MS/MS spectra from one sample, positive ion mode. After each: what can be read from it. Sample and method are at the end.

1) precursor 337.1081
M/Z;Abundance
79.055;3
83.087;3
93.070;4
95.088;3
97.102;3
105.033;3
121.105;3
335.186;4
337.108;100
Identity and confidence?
Ion formula probably C18H18NaO5+. This scan alone may not settle the call. RT 576 s.
Peak assignments: 79.055: C6H7+; 83.087: C6H11+; 93.070: C7H9+; 97.102: C7H13+; 337.108: C18H18NaO5+ precursor

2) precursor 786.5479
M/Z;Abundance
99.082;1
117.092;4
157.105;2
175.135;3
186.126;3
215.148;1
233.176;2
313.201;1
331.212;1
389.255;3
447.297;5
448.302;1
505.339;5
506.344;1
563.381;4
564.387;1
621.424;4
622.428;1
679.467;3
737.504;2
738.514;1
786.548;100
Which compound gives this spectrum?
Ion formula probably C44H78NNaO7P+. Another ion of the same compound would help confirm this. RT 578 s.

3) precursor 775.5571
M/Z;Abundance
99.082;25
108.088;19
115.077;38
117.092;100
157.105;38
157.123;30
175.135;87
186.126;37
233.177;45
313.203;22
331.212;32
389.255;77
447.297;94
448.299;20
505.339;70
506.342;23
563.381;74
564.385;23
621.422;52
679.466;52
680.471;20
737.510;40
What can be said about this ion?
Unknown. RT 578 s.

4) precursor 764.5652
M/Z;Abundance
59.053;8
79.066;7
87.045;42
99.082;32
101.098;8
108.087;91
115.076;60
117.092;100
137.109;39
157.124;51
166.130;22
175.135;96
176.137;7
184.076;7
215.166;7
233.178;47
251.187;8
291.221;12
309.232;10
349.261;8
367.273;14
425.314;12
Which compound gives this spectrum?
Tentatively the lipid PC O-36:6 (C44H78NO7P, [M+H]+). This scan alone may not settle the call. RT 580 s.
Peak assignments: 87.045: C4H7O2+; 99.082: C6H11O+; 101.098: C6H13O+; 115.076: C6H11O2+; 117.092: C6H13O2+; 157.124: C9H17O2+; 175.135: C9H19O3+; 215.166: C12H23O3+; 233.178: C12H25O4+

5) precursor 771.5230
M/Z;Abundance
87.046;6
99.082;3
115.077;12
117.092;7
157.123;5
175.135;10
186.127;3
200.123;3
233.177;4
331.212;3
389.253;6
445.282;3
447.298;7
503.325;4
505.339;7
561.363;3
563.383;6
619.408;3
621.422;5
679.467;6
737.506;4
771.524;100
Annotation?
Ion formula probably C42H76O10P+. RT 584 s.
Peak assignments: 87.046: C4H7O2+; 99.082: C6H11O+; 115.077: C6H11O2+; 117.092: C6H13O2+; 157.123: C9H17O2+; 175.135: C9H19O3+; 233.177: C12H25O4+; 331.212: C17H31O6+; 619.408: C32H60O9P+; 679.467: C39H68O7P+ loss of C3H8O3; 771.524: C42H76O10P+ precursor

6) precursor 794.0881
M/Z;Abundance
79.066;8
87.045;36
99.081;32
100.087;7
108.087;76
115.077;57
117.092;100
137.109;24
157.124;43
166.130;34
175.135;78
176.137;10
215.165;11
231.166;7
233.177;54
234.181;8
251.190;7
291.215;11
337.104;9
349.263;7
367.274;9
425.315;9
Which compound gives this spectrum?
By mass alone: 137.109 C8H13N2+, 87.045 C4H7O2+. RT 588 s.

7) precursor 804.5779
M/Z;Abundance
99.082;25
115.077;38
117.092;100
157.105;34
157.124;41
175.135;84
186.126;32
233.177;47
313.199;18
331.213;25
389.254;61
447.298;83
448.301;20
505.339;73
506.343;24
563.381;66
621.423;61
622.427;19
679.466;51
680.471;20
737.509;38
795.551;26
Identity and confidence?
Unassigned. RT 589 s.

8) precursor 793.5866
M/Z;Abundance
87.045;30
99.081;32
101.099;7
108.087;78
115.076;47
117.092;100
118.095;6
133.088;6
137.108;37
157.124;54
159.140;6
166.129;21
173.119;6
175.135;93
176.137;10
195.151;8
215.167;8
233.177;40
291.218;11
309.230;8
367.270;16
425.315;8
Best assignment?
By mass alone: 159.140 C9H19O2+, 87.045 C4H7O2+. RT 590 s.

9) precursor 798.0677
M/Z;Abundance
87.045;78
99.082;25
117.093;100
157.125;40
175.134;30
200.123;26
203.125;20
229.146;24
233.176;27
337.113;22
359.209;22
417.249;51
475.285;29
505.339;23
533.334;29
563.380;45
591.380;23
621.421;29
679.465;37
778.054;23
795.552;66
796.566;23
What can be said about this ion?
By mass alone: 157.125 C9H17O2+, 87.045 C4H7O2+. RT 599 s.

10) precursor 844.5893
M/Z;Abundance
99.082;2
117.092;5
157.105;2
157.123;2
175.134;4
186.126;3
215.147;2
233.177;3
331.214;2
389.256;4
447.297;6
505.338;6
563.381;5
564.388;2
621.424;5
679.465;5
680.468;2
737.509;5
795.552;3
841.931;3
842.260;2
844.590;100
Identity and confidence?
Unassigned. RT 600 s.

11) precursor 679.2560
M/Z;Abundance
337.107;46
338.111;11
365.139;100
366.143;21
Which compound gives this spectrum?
Tentative formulas, best first: C33H43O15+, score 0.19; C40H39O10+, score 0.10. RT 603 s.

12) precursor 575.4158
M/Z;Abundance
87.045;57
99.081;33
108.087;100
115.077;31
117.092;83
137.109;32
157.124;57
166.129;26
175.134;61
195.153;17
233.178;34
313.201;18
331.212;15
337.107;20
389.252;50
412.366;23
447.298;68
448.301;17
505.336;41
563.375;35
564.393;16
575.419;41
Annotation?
By mass alone: 137.109 C8H13N2+, 87.045 C4H7O2+. RT 617 s.

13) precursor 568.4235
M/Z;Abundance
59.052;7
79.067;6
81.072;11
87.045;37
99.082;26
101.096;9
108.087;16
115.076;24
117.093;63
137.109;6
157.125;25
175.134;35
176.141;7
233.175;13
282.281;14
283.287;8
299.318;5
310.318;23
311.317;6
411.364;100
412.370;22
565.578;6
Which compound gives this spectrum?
By mass alone: 137.109 C8H13N2+, 87.045 C4H7O2+, 81.072 C6H9+. RT 619 s.

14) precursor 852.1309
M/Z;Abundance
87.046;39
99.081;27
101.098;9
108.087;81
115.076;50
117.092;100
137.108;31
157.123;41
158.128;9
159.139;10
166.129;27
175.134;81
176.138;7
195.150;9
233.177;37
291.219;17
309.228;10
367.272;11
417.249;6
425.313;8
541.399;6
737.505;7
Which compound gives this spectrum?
By mass alone: 87.046 C4H7O2+. RT 619 s.

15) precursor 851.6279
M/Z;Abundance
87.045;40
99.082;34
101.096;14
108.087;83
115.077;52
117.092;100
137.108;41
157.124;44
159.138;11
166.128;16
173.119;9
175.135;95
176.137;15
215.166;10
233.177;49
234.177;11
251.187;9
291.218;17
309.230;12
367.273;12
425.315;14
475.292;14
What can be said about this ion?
By mass alone: 87.045 C4H7O2+. RT 621 s.

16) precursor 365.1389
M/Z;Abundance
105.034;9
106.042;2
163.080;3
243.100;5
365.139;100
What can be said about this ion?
Ion formula probably C20H22NaO5+. This scan alone may not settle the call. RT 621 s.
Peak assignments: 105.034: C7H5O+; 243.100: C13H16NaO3+; 365.139: C20H22NaO5+ precursor

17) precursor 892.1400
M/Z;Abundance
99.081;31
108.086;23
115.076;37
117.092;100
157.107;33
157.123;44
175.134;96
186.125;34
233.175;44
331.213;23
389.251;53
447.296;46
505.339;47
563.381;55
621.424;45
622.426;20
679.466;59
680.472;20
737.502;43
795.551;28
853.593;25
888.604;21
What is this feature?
Unassigned. RT 635 s.

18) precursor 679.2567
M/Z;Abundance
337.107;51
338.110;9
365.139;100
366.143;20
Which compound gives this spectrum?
Tentative formulas, best first: C40H39O10+, score 0.13. RT 637 s.

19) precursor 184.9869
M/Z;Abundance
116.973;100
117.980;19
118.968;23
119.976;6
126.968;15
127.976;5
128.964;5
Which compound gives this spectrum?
Reads as inorganic or metal-containing ion. RT 647 s.

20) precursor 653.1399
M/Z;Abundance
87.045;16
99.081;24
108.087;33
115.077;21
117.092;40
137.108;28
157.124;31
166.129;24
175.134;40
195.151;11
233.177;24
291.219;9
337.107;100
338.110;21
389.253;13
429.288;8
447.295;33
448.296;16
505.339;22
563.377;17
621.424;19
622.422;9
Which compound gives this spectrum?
By mass alone: 87.045 C4H7O2+. RT 676 s.

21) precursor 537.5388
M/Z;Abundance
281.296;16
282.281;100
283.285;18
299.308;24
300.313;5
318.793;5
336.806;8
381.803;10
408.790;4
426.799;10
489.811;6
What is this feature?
Tentatively N-[2-(hexadecanoylamino)ethyl]hexadecanamide, CCCCCCCCCCCCCCCC(=O)NCCNC(=O)CCCCCCCCCCCCCCC or a related isomer (C34H68N2O2, [M+H]+). RT 679 s.
Possible structures for C34H68N2O2 [M+H]+ (probability): 66% N-[2-(hexadecanoylamino)ethyl]hexadecanamide, CCCCCCCCCCCCCCCC(=O)NCCNC(=O)CCCCCCCCCCCCCCC; 34% something else
Peak assignments: 281.296: C18H37N2+; 282.281: C18H36NO+; 299.308: C18H39N2O+

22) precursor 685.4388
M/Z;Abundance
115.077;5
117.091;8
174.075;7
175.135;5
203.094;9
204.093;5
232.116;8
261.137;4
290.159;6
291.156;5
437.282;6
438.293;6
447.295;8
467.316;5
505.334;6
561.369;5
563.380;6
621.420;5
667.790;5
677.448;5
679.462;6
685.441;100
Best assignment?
Composition C42H63NaO4P+; not identified further. Another ion of the same compound would help confirm this. RT 682 s.

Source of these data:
Organism: Homo sapiens
Mass spectrometer: maXis
Preparation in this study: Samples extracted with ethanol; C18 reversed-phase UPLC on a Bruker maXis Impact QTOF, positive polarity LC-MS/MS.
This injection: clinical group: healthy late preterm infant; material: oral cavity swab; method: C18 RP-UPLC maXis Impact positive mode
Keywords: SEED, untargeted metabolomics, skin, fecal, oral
